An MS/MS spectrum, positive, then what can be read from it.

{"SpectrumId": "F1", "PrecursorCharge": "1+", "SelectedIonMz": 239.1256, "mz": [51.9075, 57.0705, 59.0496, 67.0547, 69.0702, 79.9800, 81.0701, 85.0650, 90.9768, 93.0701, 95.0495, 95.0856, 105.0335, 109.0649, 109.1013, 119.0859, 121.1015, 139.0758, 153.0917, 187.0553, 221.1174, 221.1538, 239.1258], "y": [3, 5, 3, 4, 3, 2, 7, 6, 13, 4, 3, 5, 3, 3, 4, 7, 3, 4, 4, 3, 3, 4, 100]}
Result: Tentative composition C11H20NaO4+. This scan alone may not settle the call. Retention time: 197 s.
Chance of each structure for C11H20O4 [M+Na]+: Dimethyl azelate, COC(=O)CCCCCCCC(=O)OC (0.16); 10-Methoxy-10-oxodecanoic acid, COC(=O)CCCCCCCCC(=O)O (0.03); other (0.81)
Fragment ions: m/z 57.0705 C4H9+; m/z 59.0496 C3H7O+; m/z 67.0547 C5H7+; m/z 69.0702 C5H9+; m/z 81.0701 C6H9+; m/z 85.0650 C5H9O+; m/z 93.0701 C7H9+; m/z 95.0495 C6H7O+; m/z 95.0856 C7H11+; m/z 105.0335 C7H5O+; m/z 109.0649 C7H9O+; m/z 109.1013 C8H13+; m/z 119.0859 C9H11+; m/z 121.1015 C9H13+; m/z 139.0758 C8H11O2+; m/z 153.0917 C9H13O2+ (loss of C2H7NaO2); m/z 239.1258 precursor

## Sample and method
Organism or sample type: Mus musculus
Mass spectrometer: Q Exactive
Sample: material: blood plasma; time: 10 weeks
Dataset: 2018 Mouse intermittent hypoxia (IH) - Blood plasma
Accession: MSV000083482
